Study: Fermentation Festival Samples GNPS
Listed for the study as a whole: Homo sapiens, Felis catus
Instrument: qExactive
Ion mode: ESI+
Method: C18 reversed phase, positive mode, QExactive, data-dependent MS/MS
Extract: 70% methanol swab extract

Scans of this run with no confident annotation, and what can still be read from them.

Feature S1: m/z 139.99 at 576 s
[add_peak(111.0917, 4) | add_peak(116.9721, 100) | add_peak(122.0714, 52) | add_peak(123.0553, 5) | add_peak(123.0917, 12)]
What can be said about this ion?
Unassigned.

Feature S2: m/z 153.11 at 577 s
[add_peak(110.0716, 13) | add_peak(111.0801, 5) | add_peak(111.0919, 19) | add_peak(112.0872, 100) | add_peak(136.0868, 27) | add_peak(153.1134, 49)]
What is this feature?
Unknown.

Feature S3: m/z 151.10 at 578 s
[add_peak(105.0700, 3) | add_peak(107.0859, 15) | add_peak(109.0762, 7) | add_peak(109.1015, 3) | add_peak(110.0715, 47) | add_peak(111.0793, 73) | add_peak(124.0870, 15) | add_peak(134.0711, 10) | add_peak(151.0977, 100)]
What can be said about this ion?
By mass alone: 107.0859 C8H11+.

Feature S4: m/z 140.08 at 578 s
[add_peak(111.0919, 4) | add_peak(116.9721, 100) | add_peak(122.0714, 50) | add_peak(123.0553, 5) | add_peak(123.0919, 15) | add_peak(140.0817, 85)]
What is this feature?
By mass alone: 122.0714 C6H8N3+.

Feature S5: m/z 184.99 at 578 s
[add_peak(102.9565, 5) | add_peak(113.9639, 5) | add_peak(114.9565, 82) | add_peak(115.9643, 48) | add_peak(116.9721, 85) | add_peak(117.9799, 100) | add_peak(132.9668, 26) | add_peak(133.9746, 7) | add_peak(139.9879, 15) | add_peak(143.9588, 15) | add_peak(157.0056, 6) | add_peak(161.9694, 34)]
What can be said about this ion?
Reads as inorganic or metal-containing ion. (p = 0.80)

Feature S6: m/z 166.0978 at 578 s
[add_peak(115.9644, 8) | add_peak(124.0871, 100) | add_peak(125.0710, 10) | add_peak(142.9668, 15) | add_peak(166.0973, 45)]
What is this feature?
By mass alone: 125.0710 C6H9N2O+, 124.0871 C6H10N3+.

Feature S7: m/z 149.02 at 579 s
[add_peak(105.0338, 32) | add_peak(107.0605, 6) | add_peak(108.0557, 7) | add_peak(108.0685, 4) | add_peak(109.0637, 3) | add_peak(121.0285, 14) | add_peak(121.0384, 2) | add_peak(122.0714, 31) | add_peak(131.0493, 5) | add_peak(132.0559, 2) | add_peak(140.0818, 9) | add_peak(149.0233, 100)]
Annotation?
Unassigned.

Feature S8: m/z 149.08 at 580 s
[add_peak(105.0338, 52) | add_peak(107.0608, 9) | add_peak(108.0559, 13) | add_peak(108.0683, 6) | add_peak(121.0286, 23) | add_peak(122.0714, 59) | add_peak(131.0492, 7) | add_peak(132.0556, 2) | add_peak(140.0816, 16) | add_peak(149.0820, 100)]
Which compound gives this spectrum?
No confident match or formula.

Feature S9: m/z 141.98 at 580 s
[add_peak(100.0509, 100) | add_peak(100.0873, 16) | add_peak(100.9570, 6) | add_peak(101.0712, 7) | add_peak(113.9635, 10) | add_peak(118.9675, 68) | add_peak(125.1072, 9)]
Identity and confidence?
Unknown.

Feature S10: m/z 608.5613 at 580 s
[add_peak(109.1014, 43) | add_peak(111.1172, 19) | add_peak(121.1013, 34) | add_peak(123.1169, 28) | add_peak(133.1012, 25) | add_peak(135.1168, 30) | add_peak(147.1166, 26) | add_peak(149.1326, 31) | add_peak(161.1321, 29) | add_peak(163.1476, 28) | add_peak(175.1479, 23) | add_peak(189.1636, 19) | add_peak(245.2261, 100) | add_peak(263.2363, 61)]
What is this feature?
By mass alone: 163.1476 C12H19+, 161.1321 C12H17+, 149.1326 C11H17+, 147.1166 C11H15+, 135.1168 C10H15+, 133.1012 C10H13+, 123.1169 C9H15+, 111.1172 C8H15+, 109.1014 C8H13+.

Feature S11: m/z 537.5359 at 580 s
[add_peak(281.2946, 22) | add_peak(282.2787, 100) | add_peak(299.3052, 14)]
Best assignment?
Not annotated.

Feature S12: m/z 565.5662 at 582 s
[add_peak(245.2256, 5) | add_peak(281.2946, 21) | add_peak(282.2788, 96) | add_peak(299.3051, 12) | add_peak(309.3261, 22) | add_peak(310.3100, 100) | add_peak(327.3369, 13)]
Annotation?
Unassigned.

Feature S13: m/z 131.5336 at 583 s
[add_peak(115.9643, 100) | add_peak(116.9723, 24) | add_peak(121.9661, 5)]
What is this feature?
Reads as inorganic or metal-containing ion. (p = 0.80)

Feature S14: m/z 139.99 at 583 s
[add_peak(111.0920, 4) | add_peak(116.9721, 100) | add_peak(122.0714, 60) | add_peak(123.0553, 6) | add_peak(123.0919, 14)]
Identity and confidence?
No confident match or formula.

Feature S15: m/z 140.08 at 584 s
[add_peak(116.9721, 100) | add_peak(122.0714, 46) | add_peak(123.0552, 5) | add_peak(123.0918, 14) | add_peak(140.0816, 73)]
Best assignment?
By mass alone: 122.0714 C6H8N3+.

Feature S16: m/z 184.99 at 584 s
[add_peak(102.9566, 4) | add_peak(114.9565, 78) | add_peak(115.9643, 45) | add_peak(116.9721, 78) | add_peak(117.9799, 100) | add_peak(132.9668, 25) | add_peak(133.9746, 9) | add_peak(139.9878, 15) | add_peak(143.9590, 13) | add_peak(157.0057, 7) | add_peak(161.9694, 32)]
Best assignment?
Reads as inorganic or metal-containing ion. (p = 0.80)

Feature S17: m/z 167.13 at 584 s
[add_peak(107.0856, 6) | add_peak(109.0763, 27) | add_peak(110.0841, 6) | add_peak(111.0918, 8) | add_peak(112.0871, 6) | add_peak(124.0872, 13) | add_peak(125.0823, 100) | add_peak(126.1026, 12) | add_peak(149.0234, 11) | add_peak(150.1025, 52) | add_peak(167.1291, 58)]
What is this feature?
By mass alone: 150.1025 C8H12N3+, 126.1026 C6H12N3+, 125.0823 C5H9N4+, 112.0871 C5H10N3+, 111.0918 C6H11N2+, 109.0763 C6H9N2+, 107.0856 C8H11+.

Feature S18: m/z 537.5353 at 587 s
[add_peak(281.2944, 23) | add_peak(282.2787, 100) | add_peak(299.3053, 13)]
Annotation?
No annotation.

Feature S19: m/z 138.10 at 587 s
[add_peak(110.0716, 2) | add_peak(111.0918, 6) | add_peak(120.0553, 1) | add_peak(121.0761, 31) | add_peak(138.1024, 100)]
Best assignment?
No confident match or formula.

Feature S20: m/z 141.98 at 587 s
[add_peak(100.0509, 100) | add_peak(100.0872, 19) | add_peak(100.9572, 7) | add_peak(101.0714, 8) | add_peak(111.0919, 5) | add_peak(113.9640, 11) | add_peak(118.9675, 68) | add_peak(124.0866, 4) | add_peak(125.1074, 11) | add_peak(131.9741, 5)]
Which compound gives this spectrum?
Unassigned.

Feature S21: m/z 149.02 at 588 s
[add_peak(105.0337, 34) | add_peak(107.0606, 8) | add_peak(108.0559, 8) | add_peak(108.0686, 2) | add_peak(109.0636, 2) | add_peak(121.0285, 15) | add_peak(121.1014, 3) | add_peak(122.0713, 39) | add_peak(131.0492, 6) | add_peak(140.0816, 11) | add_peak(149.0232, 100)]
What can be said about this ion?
Unassigned.

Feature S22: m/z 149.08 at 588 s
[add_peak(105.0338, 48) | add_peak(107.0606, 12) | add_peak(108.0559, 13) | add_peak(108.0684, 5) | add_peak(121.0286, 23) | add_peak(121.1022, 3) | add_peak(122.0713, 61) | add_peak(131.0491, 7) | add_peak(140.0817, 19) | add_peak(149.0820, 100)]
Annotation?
Unknown.

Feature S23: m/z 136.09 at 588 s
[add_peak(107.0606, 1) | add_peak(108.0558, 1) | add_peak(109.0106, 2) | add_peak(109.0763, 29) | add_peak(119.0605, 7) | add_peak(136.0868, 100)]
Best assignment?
Unassigned.

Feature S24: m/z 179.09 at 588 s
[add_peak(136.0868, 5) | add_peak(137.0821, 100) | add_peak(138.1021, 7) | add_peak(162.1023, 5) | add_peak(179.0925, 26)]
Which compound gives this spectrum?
By mass alone: 137.0821 C6H9N4+.

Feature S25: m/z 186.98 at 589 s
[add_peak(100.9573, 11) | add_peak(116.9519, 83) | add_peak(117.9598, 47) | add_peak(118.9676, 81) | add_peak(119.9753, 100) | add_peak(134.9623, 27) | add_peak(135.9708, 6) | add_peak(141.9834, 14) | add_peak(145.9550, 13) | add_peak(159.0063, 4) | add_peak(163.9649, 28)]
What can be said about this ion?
Reads as inorganic or metal-containing ion. (p = 0.80)

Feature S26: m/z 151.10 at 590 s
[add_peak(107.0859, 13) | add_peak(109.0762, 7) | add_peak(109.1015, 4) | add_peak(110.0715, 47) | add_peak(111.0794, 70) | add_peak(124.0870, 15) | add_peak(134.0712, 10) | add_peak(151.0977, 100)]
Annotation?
By mass alone: 109.1015 C8H13+, 109.0762 C6H9N2+, 107.0859 C8H11+.

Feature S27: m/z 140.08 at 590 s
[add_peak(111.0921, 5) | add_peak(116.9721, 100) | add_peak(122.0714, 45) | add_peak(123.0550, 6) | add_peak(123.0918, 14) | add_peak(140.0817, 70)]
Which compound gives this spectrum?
By mass alone: 123.0550 C6H7N2O+, 122.0714 C6H8N3+.

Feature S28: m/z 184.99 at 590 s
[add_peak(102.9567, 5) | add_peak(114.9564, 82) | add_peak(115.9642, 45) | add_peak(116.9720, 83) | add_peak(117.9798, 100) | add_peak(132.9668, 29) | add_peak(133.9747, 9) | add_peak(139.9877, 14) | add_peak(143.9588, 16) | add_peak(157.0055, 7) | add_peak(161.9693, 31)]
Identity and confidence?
Reads as inorganic or metal-containing ion. (p = 0.80)

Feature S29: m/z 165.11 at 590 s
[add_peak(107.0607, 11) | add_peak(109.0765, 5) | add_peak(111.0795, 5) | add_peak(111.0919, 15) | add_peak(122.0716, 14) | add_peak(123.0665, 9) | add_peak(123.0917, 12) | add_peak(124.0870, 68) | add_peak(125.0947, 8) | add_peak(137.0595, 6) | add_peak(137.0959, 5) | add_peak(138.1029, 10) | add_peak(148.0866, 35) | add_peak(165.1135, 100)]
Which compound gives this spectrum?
By mass alone: 111.0919 C6H11N2+.
